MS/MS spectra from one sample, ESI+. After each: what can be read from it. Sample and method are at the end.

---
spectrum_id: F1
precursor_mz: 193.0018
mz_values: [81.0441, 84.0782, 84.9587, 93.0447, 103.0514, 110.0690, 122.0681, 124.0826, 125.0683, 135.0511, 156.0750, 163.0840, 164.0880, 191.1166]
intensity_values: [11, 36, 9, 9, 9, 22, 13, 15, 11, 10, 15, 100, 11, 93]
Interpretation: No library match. No formula scored well. Low-mass fragments fit 81.0441 C4H5N2+. Observed at 0.3 min.

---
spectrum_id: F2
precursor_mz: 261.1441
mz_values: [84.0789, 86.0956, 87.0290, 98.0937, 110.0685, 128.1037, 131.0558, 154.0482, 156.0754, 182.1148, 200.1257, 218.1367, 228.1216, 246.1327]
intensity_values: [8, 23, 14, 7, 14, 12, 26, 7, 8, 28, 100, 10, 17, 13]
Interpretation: Tentative composition C11H21N2O5+. Observed at 0.4 min.
Fragment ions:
84.0789 C5H10N+
86.0956 C5H12N+
182.1148 C10H16NO2+ loss of CH5NO3
200.1257 C10H18NO3+ loss of CH3NO2
218.1367 C10H20NO4+ loss of HNCO

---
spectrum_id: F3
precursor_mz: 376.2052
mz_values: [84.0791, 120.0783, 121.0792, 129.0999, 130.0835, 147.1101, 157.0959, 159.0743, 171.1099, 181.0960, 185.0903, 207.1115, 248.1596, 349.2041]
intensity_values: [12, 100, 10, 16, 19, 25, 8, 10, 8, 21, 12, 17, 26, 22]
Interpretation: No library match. No formula scored well. Low-mass fragments fit 159.0743 C6H11N2O3+, 147.1101 C6H15N2O2+, 84.0791 C5H10N+. Observed at 2.4 min.

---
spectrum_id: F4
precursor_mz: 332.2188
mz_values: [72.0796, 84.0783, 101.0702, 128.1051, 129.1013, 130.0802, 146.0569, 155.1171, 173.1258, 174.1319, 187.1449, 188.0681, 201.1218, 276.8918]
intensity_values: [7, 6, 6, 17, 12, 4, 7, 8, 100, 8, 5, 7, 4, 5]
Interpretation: C15H30N3O5+; most likely C15H29N3O5 as [M+H]+. No structure assigned. Observed at 2.4 min.
Candidates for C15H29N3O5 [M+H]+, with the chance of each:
0.19 Thr-Val-Ile, CCC(C)C(NC(=O)C(NC(=O)C(N)C(C)O)C(C)C)C(=O)O
0.17 Thr-Val-Leu, CC(C)CC(NC(=O)C(NC(=O)C(N)C(C)O)C(C)C)C(=O)O
0.64 something else
Fragment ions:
72.0796 C4H10N+
101.0702 C4H9N2O+
128.1051 C7H14NO+
129.1013 C6H13N2O+
155.1171 C8H15N2O+
173.1258 C8H17N2O2+
187.1449 C14H19+
201.1218 C9H17N2O3+

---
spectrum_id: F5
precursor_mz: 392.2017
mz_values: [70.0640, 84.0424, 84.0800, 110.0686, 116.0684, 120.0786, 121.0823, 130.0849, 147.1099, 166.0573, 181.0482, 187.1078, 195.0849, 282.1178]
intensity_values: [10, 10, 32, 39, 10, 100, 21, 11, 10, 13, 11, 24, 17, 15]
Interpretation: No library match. No formula scored well. Low-mass fragments fit 120.0786 C8H10N+, 116.0684 C5H10NO2+, 84.0800 C5H10N+, 70.0640 C4H8N+. Often a marker: 120.0786 (phenylalanine immonium), 84.0800 (lysine or pipecolate immonium); isomers are possible. Observed at 2.6 min.

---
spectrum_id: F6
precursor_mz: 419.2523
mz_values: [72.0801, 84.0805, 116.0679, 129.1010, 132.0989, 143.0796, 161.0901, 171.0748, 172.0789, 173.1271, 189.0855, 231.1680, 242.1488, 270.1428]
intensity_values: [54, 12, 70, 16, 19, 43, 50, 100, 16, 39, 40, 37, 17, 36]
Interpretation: Tentatively CC(C)CC(NC(=O)C(NC(=O)C(NC(=O)C(N)CO)C(C)O)C(C)C)C(=O)O or a related isomer (C18H34N4O7, [M+H]+). Observed at 2.6 min.
Candidates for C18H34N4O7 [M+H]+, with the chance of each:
0.22 CC(C)CC(NC(=O)C(NC(=O)C(NC(=O)C(N)CO)C(C)O)C(C)C)C(=O)O
0.04 CCC(C)C(NC(=O)C(NC(=O)C(NC(=O)C(N)CO)C(C)O)C(C)C)C(=O)O (in silico)
0.74 something else
Fragment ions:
72.0801 C4H10N+
84.0805 C5H10N+
129.1010 C6H13N2O+
143.0796 C6H11N2O2+
161.0901 C6H13N2O3+
171.0748 C7H11N2O3+
173.1271 C8H17N2O2+
189.0855 C7H13N2O4+
231.1680 C11H23N2O3+
270.1428 C12H20N3O4+

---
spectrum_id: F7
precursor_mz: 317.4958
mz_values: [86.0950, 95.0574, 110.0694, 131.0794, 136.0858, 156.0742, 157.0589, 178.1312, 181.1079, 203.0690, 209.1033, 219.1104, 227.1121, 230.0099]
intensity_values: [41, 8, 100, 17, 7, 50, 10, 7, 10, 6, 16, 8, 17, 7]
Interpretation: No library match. No formula scored well. Low-mass fragments fit 110.0694 C5H8N3+, 86.0950 C5H12N+. Often a marker: 110.0694 (histidine immonium), 86.0950 (leucine or isoleucine immonium); isomers are possible. Observed at 2.6 min.

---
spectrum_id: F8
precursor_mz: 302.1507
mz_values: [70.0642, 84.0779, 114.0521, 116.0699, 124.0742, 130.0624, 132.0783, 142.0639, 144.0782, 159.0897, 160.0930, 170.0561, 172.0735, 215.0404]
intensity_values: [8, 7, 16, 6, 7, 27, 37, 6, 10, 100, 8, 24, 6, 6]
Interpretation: Likely trp-pro, NC(Cc1c[nH]c2ccccc12)C(=O)N1CCCC1C(=O)O or a close isomer (C16H19N3O3, [M+H]+). Likely class: Carboxylic acids and derivatives. Observed at 2.8 min.
Candidates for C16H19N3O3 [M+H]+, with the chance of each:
0.83 trp-pro, NC(Cc1c[nH]c2ccccc12)C(=O)N1CCCC1C(=O)O
0.17 something else
Fragment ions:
70.0642 C4H8N+
116.0699 C5H10NO2+
124.0742 C7H10NO+
132.0783 C9H10N+
142.0639 C10H8N+
144.0782 C10H10N+
159.0897 C10H11N2+
172.0735 C11H10NO+

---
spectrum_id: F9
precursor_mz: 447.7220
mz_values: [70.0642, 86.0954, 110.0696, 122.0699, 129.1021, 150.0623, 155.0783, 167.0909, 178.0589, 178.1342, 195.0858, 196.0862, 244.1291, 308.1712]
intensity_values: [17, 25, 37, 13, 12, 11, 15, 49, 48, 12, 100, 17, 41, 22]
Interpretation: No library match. No formula scored well. Low-mass fragments fit 110.0696 C5H8N3+, 86.0954 C5H12N+, 70.0642 C4H8N+. Often a marker: 110.0696 (histidine immonium), 86.0954 (leucine or isoleucine immonium), 70.0642 (proline immonium); isomers are possible. Observed at 3.0 min.

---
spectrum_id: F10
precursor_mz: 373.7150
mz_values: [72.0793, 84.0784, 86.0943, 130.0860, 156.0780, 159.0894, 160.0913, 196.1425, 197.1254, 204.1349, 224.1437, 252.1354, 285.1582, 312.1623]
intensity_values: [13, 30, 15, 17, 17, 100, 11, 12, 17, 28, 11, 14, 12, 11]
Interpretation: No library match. No formula scored well. Low-mass fragments fit 159.0894 C10H11N2+, 72.0793 C4H10N+. Often a marker: 159.0894 (tryptophan immonium); isomers are possible. Observed at 3.0 min.

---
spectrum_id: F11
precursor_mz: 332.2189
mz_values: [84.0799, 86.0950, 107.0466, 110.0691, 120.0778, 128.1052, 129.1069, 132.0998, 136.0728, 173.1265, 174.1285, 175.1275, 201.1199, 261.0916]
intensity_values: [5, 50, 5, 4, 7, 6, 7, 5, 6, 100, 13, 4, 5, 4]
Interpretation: Tentatively Ser-Ile-Leu, CCC(C)C(NC(=O)C(N)CO)C(=O)NC(CC(C)C)C(=O)O or a related isomer (C15H29N3O5, [M+H]+). Likely class: Carboxylic acids and derivatives. Observed at 3.1 min.
Candidates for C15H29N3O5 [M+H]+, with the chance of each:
0.16 Ser-Ile-Ile, CCC(C)C(NC(=O)C(NC(=O)C(N)CO)C(C)CC)C(=O)O
0.10 Ser-Ile-Leu, CCC(C)C(NC(=O)C(N)CO)C(=O)NC(CC(C)C)C(=O)O
0.04 Ser-Leu-Leu, CC(C)CC(NC(=O)C(CC(C)C)NC(=O)C(N)CO)C(=O)O
0.04 Ser-Leu-Ile, CCC(C)C(NC(=O)C(CC(C)C)NC(=O)C(N)CO)C(=O)O
0.66 something else
Fragment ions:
84.0799 C5H10N+
86.0950 C5H12N+
110.0691 C5H8N3+
128.1052 C7H14NO+
132.0998 C6H14NO2+
173.1265 C8H17N2O2+
201.1199 C9H17N2O3+

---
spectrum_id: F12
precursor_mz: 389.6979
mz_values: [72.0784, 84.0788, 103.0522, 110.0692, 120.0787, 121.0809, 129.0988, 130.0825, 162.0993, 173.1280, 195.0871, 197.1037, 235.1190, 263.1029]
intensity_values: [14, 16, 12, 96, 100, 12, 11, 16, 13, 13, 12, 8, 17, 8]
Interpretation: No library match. No formula scored well. Low-mass fragments fit 120.0787 C8H10N+, 110.0692 C5H8N3+, 84.0788 C5H10N+. Often a marker: 120.0787 (phenylalanine immonium), 110.0692 (histidine immonium), 84.0788 (lysine or pipecolate immonium); isomers are possible. Observed at 3.1 min.

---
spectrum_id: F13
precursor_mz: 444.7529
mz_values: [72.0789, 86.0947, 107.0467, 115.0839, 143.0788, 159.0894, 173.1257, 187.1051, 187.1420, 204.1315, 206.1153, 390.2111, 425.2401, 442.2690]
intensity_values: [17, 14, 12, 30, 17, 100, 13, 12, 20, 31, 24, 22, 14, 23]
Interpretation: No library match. No formula scored well. Low-mass fragments fit 159.0894 C10H11N2+, 86.0947 C5H12N+, 72.0789 C4H10N+. Often a marker: 159.0894 (tryptophan immonium); isomers are possible. Observed at 3.2 min.

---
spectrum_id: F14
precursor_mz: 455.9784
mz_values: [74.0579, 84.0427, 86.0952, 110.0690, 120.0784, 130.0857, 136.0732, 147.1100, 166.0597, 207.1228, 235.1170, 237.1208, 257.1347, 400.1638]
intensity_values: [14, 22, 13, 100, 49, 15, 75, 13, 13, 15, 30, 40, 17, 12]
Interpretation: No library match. No formula scored well. Low-mass fragments fit 130.0857 C6H12NO2+, 86.0952 C5H12N+, 84.0427 C4H6NO+. Often a marker: 84.0427 (glutamate or glutamine fragment); isomers are possible. Observed at 3.2 min.

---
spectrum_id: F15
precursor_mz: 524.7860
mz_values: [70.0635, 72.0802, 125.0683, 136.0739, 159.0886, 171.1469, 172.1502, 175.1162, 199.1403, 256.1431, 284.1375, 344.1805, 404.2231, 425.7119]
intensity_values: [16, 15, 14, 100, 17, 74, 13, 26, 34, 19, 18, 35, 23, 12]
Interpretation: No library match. No formula scored well. Low-mass fragments fit 72.0802 C4H10N+, 70.0635 C4H8N+. Often a marker: 70.0635 (proline immonium); isomers are possible. Observed at 3.3 min.

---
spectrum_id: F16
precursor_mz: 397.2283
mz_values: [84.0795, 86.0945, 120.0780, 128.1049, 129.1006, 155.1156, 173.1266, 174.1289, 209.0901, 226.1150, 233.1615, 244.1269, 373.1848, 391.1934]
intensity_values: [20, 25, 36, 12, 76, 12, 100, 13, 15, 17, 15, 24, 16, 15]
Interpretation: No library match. No formula scored well. Low-mass fragments fit 86.0945 C5H12N+, 84.0795 C5H10N+. Often a marker: 86.0945 (leucine or isoleucine immonium), 84.0795 (lysine or pipecolate immonium); isomers are possible. Observed at 3.3 min.

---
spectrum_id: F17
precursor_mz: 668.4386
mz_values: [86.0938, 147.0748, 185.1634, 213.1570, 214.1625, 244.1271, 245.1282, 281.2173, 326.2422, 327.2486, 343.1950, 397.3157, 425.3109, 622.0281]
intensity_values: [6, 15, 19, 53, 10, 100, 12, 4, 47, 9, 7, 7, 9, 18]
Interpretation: C32H58N7O8+; most likely C32H57N7O8 as [M+H]+. No structure assigned. Observed at 3.3 min.
Fragment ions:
147.0748 C5H11N2O3+
185.1634 C10H21N2O+
213.1570 C11H21N2O2+
397.3157 C26H41N2O+
425.3109 C27H41N2O2+

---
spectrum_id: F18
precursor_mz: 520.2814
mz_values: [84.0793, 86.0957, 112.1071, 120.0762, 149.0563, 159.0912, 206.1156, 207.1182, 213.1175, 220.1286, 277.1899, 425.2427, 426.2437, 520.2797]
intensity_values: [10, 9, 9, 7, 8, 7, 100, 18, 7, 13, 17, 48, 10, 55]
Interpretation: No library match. No formula scored well. Low-mass fragments fit 86.0957 C5H12N+, 84.0793 C5H10N+. Observed at 3.4 min.

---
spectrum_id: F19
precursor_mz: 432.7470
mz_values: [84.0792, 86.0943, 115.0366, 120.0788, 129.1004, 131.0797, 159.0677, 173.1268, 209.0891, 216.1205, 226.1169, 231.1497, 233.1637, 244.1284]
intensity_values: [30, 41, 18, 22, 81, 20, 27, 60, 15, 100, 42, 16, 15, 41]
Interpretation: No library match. No formula scored well. Low-mass fragments fit 131.0797 C5H11N2O2+, 120.0788 C8H10N+, 84.0792 C5H10N+. Often a marker: 120.0788 (phenylalanine immonium), 84.0792 (lysine or pipecolate immonium); isomers are possible. Observed at 3.4 min.

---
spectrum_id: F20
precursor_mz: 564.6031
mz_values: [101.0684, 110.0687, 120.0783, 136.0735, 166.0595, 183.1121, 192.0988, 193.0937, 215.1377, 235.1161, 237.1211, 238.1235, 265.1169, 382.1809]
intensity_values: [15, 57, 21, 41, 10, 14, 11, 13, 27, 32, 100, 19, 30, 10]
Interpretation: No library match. No formula scored well. Observed at 3.5 min.

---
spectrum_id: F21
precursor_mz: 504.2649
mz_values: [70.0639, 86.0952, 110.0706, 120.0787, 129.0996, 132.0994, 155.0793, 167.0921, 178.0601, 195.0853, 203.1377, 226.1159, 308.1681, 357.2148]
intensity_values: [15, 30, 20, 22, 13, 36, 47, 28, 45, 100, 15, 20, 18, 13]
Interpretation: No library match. No formula scored well. Low-mass fragments fit 120.0787 C8H10N+, 86.0952 C5H12N+, 70.0639 C4H8N+. Often a marker: 120.0787 (phenylalanine immonium), 86.0952 (leucine or isoleucine immonium), 70.0639 (proline immonium); isomers are possible. Observed at 3.5 min.

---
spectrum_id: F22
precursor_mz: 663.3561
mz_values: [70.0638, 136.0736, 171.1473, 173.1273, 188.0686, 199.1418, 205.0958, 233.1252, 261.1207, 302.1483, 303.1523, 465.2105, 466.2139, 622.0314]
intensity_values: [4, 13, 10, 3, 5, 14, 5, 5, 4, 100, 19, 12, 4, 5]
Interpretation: Likely Tynorphin, CC(C)C(N)C(=O)NC(C(=O)NC(Cc1ccc(O)cc1)C(=O)N1CCCC1C(=O)NC(Cc1c[nH]c2ccccc12)C(=O)O)C(C)C or a close isomer (C35H46N6O7, [M+H]+). Likely class: Polypeptides. Observed at 3.7 min.
Candidates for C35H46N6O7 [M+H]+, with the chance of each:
0.75 Tynorphin, CC(C)C(N)C(=O)NC(C(=O)NC(Cc1ccc(O)cc1)C(=O)N1CCCC1C(=O)NC(Cc1c[nH]c2ccccc12)C(=O)O)C(C)C
0.25 something else
Fragment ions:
70.0638 C4H8N+
136.0736 C8H10NO+
171.1473 C9H19N2O+
188.0686 C11H10NO2+
199.1418 C10H19N2O2+
205.0958 C11H13N2O2+
233.1252 C13H17N2O2+
261.1207 C14H17N2O3+
465.2105 C25H29N4O5+

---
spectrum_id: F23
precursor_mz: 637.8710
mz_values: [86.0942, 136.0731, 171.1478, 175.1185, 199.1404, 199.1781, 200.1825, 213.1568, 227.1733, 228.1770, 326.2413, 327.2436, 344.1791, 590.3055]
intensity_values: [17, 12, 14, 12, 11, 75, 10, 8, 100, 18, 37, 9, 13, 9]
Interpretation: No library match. No formula scored well. Low-mass fragments fit 171.1478 C9H19N2O+. Observed at 3.9 min.

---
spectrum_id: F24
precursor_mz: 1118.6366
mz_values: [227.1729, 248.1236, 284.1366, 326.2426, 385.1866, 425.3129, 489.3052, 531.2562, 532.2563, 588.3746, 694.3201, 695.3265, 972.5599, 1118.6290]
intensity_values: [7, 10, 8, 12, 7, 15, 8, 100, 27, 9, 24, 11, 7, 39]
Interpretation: Tentative composition C56H84N11O13+. Some main peaks are unassigned, so the spectrum may be mixed. Observed at 4.1 min.

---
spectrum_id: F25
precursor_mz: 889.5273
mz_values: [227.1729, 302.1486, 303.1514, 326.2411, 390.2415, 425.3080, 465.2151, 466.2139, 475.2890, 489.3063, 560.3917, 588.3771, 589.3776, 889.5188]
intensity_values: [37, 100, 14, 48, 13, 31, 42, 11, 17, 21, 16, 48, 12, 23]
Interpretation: Tentatively CC(C)CC(N)C(=O)NC(CC(C)C)C(=O)NC(C(=O)NC(C(=O)NC(Cc1ccc(O)cc1)C(=O)N1CCCC1C(=O)NC(Cc1c[nH]c2ccccc12)C(=O)O)C(C)C)C(C)C or a related isomer (C47H68N8O9, [M+H]+). Likely class: Polypeptides. Observed at 4.4 min.
Candidates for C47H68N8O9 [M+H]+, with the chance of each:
0.65 CC(C)CC(N)C(=O)NC(CC(C)C)C(=O)NC(C(=O)NC(C(=O)NC(Cc1ccc(O)cc1)C(=O)N1CCCC1C(=O)NC(Cc1c[nH]c2ccccc12)C(=O)O)C(C)C)C(C)C
0.35 something else
Fragment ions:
227.1729 C12H23N2O2+
326.2411 C17H32N3O3+
390.2415 C15H32N7O5+

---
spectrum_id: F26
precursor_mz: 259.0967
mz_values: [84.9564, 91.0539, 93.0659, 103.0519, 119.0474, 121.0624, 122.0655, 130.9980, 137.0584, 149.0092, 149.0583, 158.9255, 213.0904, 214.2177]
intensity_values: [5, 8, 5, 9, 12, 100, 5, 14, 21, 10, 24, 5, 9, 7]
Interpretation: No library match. Tentative formulas, best first: C10H16ClN4O2+ 0.11. Low-mass fragments fit 91.0539 C7H7+. Observed at 4.7 min.

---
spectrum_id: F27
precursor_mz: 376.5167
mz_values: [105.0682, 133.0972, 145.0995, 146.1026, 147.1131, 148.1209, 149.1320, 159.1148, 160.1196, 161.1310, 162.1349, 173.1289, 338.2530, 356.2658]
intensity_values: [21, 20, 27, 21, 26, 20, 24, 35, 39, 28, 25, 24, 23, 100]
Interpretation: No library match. No formula scored well. Low-mass fragments fit 161.1310 C12H17+, 159.1148 C12H15+, 145.0995 C11H13+, 105.0682 C8H9+. Observed at 4.8 min.

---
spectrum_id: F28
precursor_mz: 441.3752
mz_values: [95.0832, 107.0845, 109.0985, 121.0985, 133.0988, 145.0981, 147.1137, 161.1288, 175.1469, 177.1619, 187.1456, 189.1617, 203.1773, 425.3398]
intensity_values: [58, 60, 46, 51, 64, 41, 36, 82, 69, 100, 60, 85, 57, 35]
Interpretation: Composition C30H49O2+; not identified further. Observed at 6.6 min.

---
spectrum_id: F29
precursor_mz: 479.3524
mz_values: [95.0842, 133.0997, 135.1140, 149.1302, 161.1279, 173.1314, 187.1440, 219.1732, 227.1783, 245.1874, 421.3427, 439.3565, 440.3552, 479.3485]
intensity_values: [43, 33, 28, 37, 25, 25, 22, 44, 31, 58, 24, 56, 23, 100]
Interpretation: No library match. No formula scored well. Low-mass fragments fit 173.1314 C13H17+, 149.1302 C11H17+, 133.0997 C10H13+, 95.0842 C7H11+. Observed at 7.4 min.

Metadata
Species: Mus musculus
Acquired on: maXis
Time: day 1 of C21
Material: feces
Treatment: control virus (no DREADD) with C21
Genotype: TH-Cre
